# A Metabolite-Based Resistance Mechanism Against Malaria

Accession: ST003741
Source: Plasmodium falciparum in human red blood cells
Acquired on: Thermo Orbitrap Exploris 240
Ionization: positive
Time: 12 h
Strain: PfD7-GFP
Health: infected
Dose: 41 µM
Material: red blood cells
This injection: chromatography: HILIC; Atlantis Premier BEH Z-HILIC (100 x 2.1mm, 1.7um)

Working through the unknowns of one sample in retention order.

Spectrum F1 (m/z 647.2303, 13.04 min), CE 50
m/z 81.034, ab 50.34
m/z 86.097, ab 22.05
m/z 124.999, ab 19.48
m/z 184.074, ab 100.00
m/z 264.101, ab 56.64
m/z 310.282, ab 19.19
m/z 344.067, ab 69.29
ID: By mass alone: 86.097 C5H12N+, 81.034 C5H5O+.

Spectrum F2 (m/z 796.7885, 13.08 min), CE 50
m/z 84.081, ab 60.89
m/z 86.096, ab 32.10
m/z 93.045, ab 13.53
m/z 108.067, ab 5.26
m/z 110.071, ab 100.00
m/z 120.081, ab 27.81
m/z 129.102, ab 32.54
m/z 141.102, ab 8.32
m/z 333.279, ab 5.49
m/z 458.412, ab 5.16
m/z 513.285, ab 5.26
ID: By mass alone: 141.102 C7H13N2O+, 129.102 C6H13N2O+, 120.081 C8H10N+, 110.071 C5H8N3+, 93.045 C5H5N2+, 86.096 C5H12N+, 84.081 C5H10N+. Often a marker: 120.081 (phenylalanine immonium), 110.071 (histidine immonium), 86.096 (leucine or isoleucine immonium); isomers are possible.

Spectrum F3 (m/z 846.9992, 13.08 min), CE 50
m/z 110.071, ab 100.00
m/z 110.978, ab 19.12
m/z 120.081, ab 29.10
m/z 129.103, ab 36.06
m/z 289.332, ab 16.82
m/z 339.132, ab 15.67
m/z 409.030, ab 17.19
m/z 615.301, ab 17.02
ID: By mass alone: 120.081 C8H10N+, 110.071 C5H8N3+. Often a marker: 120.081 (phenylalanine immonium), 110.071 (histidine immonium); isomers are possible.

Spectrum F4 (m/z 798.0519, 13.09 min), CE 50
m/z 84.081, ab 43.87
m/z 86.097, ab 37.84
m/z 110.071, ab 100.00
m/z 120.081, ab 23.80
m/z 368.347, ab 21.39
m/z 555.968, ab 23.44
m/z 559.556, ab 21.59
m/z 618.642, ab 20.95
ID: By mass alone: 120.081 C8H10N+, 110.071 C5H8N3+, 86.097 C5H12N+, 84.081 C5H10N+. Often a marker: 120.081 (phenylalanine immonium), 110.071 (histidine immonium), 86.097 (leucine or isoleucine immonium); isomers are possible.

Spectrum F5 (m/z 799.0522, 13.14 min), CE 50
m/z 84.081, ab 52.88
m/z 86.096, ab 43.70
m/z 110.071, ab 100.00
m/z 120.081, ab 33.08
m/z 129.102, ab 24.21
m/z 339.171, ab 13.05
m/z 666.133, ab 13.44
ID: By mass alone: 129.102 C6H13N2O+, 110.071 C5H8N3+, 86.096 C5H12N+, 84.081 C5H10N+. Often a marker: 110.071 (histidine immonium), 86.096 (leucine or isoleucine immonium), 84.081 (lysine or pipecolate immonium); isomers are possible. The spectrum may be mixed.

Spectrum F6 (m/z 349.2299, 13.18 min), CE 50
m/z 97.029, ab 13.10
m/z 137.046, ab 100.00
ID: Composition C12H29N8O4+; not identified further. A better scan would help confirm this. The spectrum may be mixed.
Annotated peaks: m/z 97.029 C5H5O2+; m/z 137.046 C5H5N4O+
Structure candidates for C6H14N4O2 [2M+H]+, most likely first: Arginine, NC(N)=NCCCC(N)C(=O)O: 0.30; something else: 0.70

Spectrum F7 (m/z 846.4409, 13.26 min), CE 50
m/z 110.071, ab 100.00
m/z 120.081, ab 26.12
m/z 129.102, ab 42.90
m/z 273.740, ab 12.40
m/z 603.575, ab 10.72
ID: By mass alone: 129.102 C6H13N2O+, 120.081 C8H10N+, 110.071 C5H8N3+. Often a marker: 120.081 (phenylalanine immonium), 110.071 (histidine immonium); isomers are possible. The spectrum may be mixed.

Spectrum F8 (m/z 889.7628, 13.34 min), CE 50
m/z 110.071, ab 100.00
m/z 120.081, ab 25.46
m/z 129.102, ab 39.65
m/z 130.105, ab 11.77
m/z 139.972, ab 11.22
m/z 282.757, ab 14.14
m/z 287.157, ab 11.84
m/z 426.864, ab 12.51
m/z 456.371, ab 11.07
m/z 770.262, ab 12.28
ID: By mass alone: 129.102 C6H13N2O+, 110.071 C5H8N3+. Often a marker: 110.071 (histidine immonium); isomers are possible. The spectrum may be mixed.

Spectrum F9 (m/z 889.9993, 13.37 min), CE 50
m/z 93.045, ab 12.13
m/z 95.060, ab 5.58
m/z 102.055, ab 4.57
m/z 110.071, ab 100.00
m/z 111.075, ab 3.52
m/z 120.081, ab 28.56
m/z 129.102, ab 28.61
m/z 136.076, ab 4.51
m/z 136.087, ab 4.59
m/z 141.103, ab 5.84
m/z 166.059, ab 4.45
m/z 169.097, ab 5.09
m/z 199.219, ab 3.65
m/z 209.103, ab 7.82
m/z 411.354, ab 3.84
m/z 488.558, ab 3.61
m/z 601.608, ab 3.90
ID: By mass alone: 169.097 C8H13N2O2+, 141.103 C7H13N2O+, 129.102 C6H13N2O+, 120.081 C8H10N+, 110.071 C5H8N3+, 95.060 C5H7N2+, 93.045 C5H5N2+. Often a marker: 120.081 (phenylalanine immonium), 110.071 (histidine immonium); isomers are possible. The spectrum may be mixed.

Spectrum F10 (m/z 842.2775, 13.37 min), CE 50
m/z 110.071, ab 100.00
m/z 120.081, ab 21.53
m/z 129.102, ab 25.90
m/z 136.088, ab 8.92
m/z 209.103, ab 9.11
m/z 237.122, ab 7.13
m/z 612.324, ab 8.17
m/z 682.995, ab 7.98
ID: By mass alone: 129.102 C6H13N2O+, 120.081 C8H10N+, 110.071 C5H8N3+. Often a marker: 120.081 (phenylalanine immonium), 110.071 (histidine immonium); isomers are possible.

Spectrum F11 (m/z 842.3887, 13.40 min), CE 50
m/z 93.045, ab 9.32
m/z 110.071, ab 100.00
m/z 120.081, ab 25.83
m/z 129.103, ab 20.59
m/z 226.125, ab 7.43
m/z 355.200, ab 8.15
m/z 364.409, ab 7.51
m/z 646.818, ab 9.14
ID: By mass alone: 120.081 C8H10N+, 110.071 C5H8N3+, 93.045 C5H5N2+. Often a marker: 120.081 (phenylalanine immonium), 110.071 (histidine immonium); isomers are possible. The spectrum may be mixed.

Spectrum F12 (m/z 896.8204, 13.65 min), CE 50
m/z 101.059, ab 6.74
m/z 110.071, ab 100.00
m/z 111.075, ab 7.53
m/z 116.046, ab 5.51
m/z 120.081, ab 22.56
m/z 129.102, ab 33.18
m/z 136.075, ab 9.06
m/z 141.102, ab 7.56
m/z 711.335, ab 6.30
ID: By mass alone: 141.102 C7H13N2O+, 129.102 C6H13N2O+, 120.081 C8H10N+, 110.071 C5H8N3+. Often a marker: 120.081 (phenylalanine immonium), 110.071 (histidine immonium); isomers are possible. The spectrum may be mixed.

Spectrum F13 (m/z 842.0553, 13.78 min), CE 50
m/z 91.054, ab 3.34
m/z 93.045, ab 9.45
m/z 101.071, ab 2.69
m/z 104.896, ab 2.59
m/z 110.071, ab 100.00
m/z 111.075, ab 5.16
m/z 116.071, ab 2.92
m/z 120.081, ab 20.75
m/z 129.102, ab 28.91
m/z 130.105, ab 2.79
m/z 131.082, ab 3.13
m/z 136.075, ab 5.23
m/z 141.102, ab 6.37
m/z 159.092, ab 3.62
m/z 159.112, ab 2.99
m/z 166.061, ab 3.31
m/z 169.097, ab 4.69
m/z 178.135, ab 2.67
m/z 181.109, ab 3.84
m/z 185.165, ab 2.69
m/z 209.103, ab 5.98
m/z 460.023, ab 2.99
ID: By mass alone: 141.102 C7H13N2O+, 129.102 C6H13N2O+, 120.081 C8H10N+, 110.071 C5H8N3+, 93.045 C5H5N2+. Often a marker: 120.081 (phenylalanine immonium), 110.071 (histidine immonium); isomers are possible. The spectrum may be mixed.

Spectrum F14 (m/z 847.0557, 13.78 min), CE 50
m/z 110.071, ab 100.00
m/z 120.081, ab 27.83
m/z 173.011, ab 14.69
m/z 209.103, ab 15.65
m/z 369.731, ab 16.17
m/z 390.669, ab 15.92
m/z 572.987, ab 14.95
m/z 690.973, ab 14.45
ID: By mass alone: 120.081 C8H10N+, 110.071 C5H8N3+. Often a marker: 120.081 (phenylalanine immonium), 110.071 (histidine immonium); isomers are possible.

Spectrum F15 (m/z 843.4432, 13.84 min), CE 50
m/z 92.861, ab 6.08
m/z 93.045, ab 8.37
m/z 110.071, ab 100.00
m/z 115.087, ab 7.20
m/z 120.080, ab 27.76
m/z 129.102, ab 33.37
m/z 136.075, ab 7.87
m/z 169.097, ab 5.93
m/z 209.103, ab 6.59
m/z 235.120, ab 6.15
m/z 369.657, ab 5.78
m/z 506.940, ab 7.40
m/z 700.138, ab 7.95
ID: By mass alone: 169.097 C8H13N2O2+, 136.075 C8H10NO+, 129.102 C6H13N2O+, 120.080 C8H10N+, 115.087 C5H11N2O+, 110.071 C5H8N3+, 93.045 C5H5N2+. Often a marker: 120.080 (phenylalanine immonium), 110.071 (histidine immonium); isomers are possible.
